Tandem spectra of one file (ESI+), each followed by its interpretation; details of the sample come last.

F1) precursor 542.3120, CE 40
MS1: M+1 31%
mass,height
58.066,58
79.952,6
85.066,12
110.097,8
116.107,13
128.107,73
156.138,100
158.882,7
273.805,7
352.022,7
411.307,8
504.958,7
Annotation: Tentative formulas, best first: C31H44NO7+ (score 0.84, explains 69%). If C31H44NO7+: main product ions: 156.138 C9H18NO+, 128.107 C7H14NO+, 116.107 C6H14NO+, 110.097 C7H12N+, 85.066 C5H9O+, 58.066 C3H8N+. Elutes at 0.8 min.

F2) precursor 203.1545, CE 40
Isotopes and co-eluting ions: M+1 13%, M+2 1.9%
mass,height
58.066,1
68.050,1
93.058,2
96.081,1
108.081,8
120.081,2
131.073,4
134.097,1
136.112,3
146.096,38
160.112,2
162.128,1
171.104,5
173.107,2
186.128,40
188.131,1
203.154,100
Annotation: Composition C13H19N2+; not identified further. Estimated probability 0.96. Elutes at 10.5 min.
Fragment ions: m/z 203.154 C13H19N2+ (precursor); m/z 171.104 C12H13N+•; m/z 146.096 C10H12N+; m/z 136.112 C9H14N+; m/z 131.073 C9H9N+•; m/z 108.081 C7H10N+

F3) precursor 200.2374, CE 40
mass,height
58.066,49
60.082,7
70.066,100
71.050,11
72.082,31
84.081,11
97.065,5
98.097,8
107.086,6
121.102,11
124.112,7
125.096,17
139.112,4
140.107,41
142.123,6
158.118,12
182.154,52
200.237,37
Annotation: Tentative composition C13H30N+. The spectrum may be mixed. Elutes at 0.7 min.

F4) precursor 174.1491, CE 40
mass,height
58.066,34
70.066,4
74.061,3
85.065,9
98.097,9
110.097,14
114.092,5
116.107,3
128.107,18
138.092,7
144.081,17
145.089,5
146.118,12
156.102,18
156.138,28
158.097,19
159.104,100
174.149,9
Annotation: Ion C9H20NO2+, likely [M+H]+ of C9H19NO2; structure open. The spectrum may be mixed. Elutes at 4.0 min.

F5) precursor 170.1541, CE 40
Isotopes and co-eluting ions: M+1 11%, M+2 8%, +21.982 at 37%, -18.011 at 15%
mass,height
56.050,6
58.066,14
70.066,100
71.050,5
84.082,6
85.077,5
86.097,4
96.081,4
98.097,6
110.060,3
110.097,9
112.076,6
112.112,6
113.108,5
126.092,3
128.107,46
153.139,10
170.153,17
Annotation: Ion C10H20NO+, likely [M+H]+ of C10H19NO; structure open. Estimated probability 0.73. Elutes at 2.7 min.
Fragment ions: m/z 170.153 C10H20NO+ (precursor); m/z 128.107 C7H14NO+; m/z 112.112 C7H14N+; m/z 112.076 C6H10NO+; m/z 110.097 C7H12N+; m/z 98.097 C6H12N+; m/z 84.082 C5H10N+; m/z 71.050 C4H7O+; m/z 70.066 C4H8N+; m/z 58.066 C3H8N+; m/z 56.050 C3H6N+

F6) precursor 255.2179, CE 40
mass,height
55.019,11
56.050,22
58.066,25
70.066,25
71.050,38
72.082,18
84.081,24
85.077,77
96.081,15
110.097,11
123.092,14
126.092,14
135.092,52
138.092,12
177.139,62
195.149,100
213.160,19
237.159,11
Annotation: Fragments with one fitting formula: 123.092 C7H11N2+, 110.097 C7H12N+, 96.081 C6H10N+, 85.077 C4H9N2+, 84.081 C5H10N+, 72.082 C4H10N+, 70.066 C4H8N+, 58.066 C3H8N+, 56.050 C3H6N+, 55.019 C3H3O+. Commonly read as 84.081 (lysine or pipecolate immonium), 70.066 (proline immonium), though other structures fit. The spectrum may be mixed. Elutes at 12.2 min.

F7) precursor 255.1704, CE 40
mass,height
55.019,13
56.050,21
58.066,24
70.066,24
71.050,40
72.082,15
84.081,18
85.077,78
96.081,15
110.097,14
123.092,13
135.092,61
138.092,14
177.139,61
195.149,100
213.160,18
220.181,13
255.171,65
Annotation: Precursor loses C2H4O2 to 195.149. Fragments with one fitting formula: 123.092 C7H11N2+, 110.097 C7H12N+, 96.081 C6H10N+, 85.077 C4H9N2+, 84.081 C5H10N+, 72.082 C4H10N+, 71.050 C4H7O+, 70.066 C4H8N+, 58.066 C3H8N+, 56.050 C3H6N+, 55.019 C3H3O+. Commonly read as 84.081 (lysine or pipecolate immonium), 70.066 (proline immonium), though other structures fit. The spectrum may be mixed. Elutes at 5.1 min.

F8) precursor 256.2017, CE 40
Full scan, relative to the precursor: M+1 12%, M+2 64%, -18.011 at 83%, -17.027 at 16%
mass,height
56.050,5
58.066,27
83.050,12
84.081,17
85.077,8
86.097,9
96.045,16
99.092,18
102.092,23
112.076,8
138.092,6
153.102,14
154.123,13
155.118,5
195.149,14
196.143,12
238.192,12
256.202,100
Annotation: Precursor loses H2O to 238.192. Tentative formulas, best first: C13H26N3O2+ (score 0.85, explains 71%). If right, neutral C13H25N3O2, [M+H]+. If C13H26N3O2+: fragments: 238.192 C13H24N3O+, 155.118 C8H15N2O+, 154.123 C9H16NO+, 153.102 C8H13N2O+, 138.092 C8H12NO+, 112.076 C6H10NO+, 102.092 C5H12NO+, 99.092 C5H11N2+, 96.045 C5H6NO+, 86.097 C5H12N+, 85.077 C4H9N2+, 84.081 C5H10N+, 83.050 C5H7O+, 58.066 C3H8N+, 56.050 C3H6N+. Elutes at 6.3 min.

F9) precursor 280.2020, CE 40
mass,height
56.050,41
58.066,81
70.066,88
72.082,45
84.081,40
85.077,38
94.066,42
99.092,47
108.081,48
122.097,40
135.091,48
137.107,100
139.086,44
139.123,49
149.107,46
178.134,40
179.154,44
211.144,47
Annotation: Fragments with one fitting formula: 139.123 C8H15N2+, 108.081 C7H10N+, 99.092 C5H11N2+, 94.066 C6H8N+, 85.077 C4H9N2+, 84.081 C5H10N+, 72.082 C4H10N+, 70.066 C4H8N+, 58.066 C3H8N+, 56.050 C3H6N+. Commonly read as 84.081 (lysine or pipecolate immonium), 70.066 (proline immonium), though other structures fit. The spectrum may be mixed. Elutes at 2.8 min.

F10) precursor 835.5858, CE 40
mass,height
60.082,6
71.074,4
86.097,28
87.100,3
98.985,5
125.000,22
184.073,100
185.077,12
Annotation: Fragments with one fitting formula: 86.097 C5H12N+, 60.082 C3H10N+. The spectrum may be mixed. Elutes at 8.3 min.

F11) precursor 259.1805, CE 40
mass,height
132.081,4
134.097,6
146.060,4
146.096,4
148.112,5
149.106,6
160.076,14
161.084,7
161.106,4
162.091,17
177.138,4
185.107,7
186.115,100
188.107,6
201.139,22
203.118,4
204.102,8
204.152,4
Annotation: Fragments with one fitting formula: 148.112 C10H14N+. The spectrum may be mixed. Elutes at 1.3 min.

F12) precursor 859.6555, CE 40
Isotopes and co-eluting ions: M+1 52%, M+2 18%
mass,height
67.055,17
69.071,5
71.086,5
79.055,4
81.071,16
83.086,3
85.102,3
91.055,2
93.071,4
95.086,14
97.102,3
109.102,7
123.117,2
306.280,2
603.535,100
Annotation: Fragments with one fitting formula: 109.102 C8H13+, 95.086 C7H11+, 81.071 C6H9+, 71.086 C5H11+, 69.071 C5H9+, 67.055 C5H7+. Elutes at 9.2 min.

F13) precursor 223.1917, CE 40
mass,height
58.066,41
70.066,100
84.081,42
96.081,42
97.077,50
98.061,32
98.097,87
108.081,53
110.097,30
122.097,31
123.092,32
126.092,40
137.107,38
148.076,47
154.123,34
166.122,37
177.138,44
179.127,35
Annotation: Tentative composition C12H23N4+. This ion alone may not settle the call. Estimated probability 0.90. The spectrum may be mixed. Elutes at 4.0 min.
Fragment ions: m/z 166.122 C8H14N4+•; m/z 137.107 C8H13N2+; m/z 123.092 C7H11N2+; m/z 110.097 C7H12N+; m/z 108.081 C7H10N+; m/z 98.097 C6H12N+; m/z 97.077 C5H9N2+; m/z 96.081 C6H10N+; m/z 84.081 C5H10N+; m/z 70.066 C4H8N+; m/z 58.066 C3H8N+

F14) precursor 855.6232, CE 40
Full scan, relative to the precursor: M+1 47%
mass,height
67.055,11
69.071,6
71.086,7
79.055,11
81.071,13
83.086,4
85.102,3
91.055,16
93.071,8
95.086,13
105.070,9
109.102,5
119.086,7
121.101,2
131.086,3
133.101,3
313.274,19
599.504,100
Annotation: Fragments with one fitting formula: 119.086 C9H11+, 105.070 C8H9+, 95.086 C7H11+, 93.071 C7H9+, 91.055 C7H7+, 81.071 C6H9+, 79.055 C6H7+, 71.086 C5H11+, 69.071 C5H9+, 67.055 C5H7+. Commonly read as 91.055 (benzyl or tropylium), though other structures fit. Elutes at 6.7 min.

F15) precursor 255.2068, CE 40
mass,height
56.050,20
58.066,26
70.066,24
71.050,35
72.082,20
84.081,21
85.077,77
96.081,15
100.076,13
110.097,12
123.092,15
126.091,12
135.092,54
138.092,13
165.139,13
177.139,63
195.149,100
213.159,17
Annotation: Fragments with one fitting formula: 138.092 C8H12NO+, 123.092 C7H11N2+, 110.097 C7H12N+, 100.076 C5H10NO+, 96.081 C6H10N+, 85.077 C4H9N2+, 84.081 C5H10N+, 72.082 C4H10N+, 71.050 C4H7O+, 70.066 C4H8N+, 58.066 C3H8N+, 56.050 C3H6N+. Commonly read as 84.081 (lysine or pipecolate immonium), 70.066 (proline immonium), though other structures fit. The spectrum may be mixed. Elutes at 12.2 min.

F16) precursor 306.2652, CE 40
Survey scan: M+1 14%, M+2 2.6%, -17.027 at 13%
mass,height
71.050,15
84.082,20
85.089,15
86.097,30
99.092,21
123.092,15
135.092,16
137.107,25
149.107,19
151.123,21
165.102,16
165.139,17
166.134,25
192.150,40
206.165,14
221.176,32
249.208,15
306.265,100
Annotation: Fragments with one fitting formula: 166.134 C9H16N3+, 165.139 C10H17N2+, 151.123 C9H15N2+, 137.107 C8H13N2+, 123.092 C7H11N2+, 99.092 C5H11N2+, 86.097 C5H12N+, 84.082 C5H10N+, 71.050 C4H7O+. Commonly read as 86.097 (leucine or isoleucine immonium), 84.082 (lysine or pipecolate immonium), though other structures fit. Elutes at 6.0 min.

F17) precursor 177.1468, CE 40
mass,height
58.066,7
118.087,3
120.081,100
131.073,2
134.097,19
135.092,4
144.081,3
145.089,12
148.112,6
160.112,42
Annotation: Tentative composition C12H18N+. The selected precursor is its M+1 isotope peak. Estimated probability 0.50. The spectrum may be mixed. Elutes at 7.6 min.

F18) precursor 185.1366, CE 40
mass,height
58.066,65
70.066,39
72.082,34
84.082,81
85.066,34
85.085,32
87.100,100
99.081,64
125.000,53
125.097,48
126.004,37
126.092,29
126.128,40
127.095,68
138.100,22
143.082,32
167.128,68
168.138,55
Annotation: Composition C10H18NO2+; not identified further. The selected precursor is its M+1 isotope peak. The spectrum may be mixed. Elutes at 5.8 min.

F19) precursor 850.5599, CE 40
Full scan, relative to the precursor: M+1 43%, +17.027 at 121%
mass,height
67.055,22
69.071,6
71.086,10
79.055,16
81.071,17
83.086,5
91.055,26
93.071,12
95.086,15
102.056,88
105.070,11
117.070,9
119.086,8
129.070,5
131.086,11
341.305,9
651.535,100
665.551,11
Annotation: Tentative composition C47H81NO10P+. Estimated probability 0.70. Elutes at 6.8 min.
Fragment ions: m/z 131.086 C10H11+; m/z 129.070 C10H9+; m/z 119.086 C9H11+; m/z 117.070 C9H9+; m/z 105.070 C8H9+; m/z 102.056 C4H8NO2+; m/z 95.086 C7H11+; m/z 93.071 C7H9+; m/z 91.055 C7H7+; m/z 83.086 C6H11+; m/z 81.071 C6H9+; m/z 79.055 C6H7+; m/z 71.086 C5H11+; m/z 69.071 C5H9+; m/z 67.055 C5H7+

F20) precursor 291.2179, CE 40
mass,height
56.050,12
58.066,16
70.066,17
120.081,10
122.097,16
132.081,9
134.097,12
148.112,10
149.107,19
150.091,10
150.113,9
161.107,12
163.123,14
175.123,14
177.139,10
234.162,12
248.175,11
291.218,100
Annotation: Fragments with one fitting formula: 163.123 C10H15N2+, 148.112 C10H14N+, 132.081 C9H10N+, 70.066 C4H8N+, 56.050 C3H6N+. Commonly read as 70.066 (proline immonium), though other structures fit. The spectrum may be mixed. Elutes at 11.3 min.

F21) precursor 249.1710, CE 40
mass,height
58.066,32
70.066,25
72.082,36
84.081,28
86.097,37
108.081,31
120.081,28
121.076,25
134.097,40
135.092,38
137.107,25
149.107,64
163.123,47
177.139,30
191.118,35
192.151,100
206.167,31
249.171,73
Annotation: Fragments with one fitting formula: 137.107 C8H13N2+, 121.076 C7H9N2+, 108.081 C7H10N+, 86.097 C5H12N+, 84.081 C5H10N+, 72.082 C4H10N+, 70.066 C4H8N+, 58.066 C3H8N+. Commonly read as 86.097 (leucine or isoleucine immonium), 84.081 (lysine or pipecolate immonium), 70.066 (proline immonium), though other structures fit. The spectrum may be mixed. Elutes at 2.8 min.

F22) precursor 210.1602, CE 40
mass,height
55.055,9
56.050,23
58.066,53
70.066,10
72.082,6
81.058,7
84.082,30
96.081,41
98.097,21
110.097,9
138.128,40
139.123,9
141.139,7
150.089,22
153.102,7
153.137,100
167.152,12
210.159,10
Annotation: Composition C11H20N3O+; not identified further. This ion alone may not settle the call. Estimated probability 0.96. The spectrum may be mixed. Elutes at 4.7 min.
Fragment ions: m/z 210.159 C11H20N3O+ (precursor); m/z 141.139 C8H17N2+; m/z 139.123 C8H15N2+; m/z 138.128 C9H16N+; m/z 110.097 C7H12N+; m/z 98.097 C6H12N+; m/z 96.081 C6H10N+; m/z 84.082 C5H10N+; m/z 72.082 C4H10N+; m/z 70.066 C4H8N+; m/z 58.066 C3H8N+; m/z 56.050 C3H6N+; m/z 55.055 C4H7+

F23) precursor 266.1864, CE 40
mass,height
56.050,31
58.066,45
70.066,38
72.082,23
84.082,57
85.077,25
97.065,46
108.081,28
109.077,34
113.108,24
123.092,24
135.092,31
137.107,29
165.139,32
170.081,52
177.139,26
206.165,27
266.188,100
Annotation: Precursor loses C2H4O2 to 206.165. Fragments with one fitting formula: 165.139 C10H17N2+, 123.092 C7H11N2+, 113.108 C6H13N2+, 109.077 C6H9N2+, 108.081 C7H10N+, 97.065 C6H9O+, 85.077 C4H9N2+, 84.082 C5H10N+, 72.082 C4H10N+, 70.066 C4H8N+, 58.066 C3H8N+, 56.050 C3H6N+. Commonly read as 84.082 (lysine or pipecolate immonium), 70.066 (proline immonium), though other structures fit. The spectrum may be mixed. Elutes at 9.4 min.

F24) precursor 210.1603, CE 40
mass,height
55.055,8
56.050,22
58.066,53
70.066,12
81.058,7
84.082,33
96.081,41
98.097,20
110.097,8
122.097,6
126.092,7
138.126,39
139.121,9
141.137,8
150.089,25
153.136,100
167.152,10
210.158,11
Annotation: Composition C11H20N3O+; not identified further. This ion alone may not settle the call. Estimated probability 0.96. The spectrum may be mixed. Elutes at 6.2 min.
Fragment ions: m/z 126.092 C7H12NO+; m/z 110.097 C7H12N+; m/z 98.097 C6H12N+; m/z 96.081 C6H10N+; m/z 84.082 C5H10N+; m/z 70.066 C4H8N+; m/z 58.066 C3H8N+; m/z 56.050 C3H6N+; m/z 55.055 C4H7+

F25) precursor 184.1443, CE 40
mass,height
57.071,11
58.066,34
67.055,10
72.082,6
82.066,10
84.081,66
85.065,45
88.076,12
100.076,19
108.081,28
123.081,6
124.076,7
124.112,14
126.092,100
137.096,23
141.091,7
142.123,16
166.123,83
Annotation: Tentative composition C9H18N3O+. This ion alone may not settle the call. Estimated probability 0.90. The spectrum may be mixed. Elutes at 11.5 min.
Fragment ions: m/z 142.123 C8H16NO+; m/z 126.092 C7H12NO+; m/z 124.112 C8H14N+; m/z 124.076 C7H10NO+; m/z 123.081 C8H11O+; m/z 108.081 C7H10N+; m/z 100.076 C5H10NO+; m/z 88.076 C4H10NO+; m/z 85.065 C5H9O+; m/z 84.081 C5H10N+; m/z 82.066 C5H8N+; m/z 72.082 C4H10N+; m/z 67.055 C5H7+; m/z 58.066 C3H8N+; m/z 57.071 C4H9+

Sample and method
Organism or sample type: Mus musculus
Instrument: Thermo Q Exactive Plus Orbitrap
Sample: time: 8 weeks post-surgery; material: heart; method: positive ion mode, reversed phase C18; treatment: transverse aortic constriction; genotype: Fgf21 floxed control (wild type)
Dataset: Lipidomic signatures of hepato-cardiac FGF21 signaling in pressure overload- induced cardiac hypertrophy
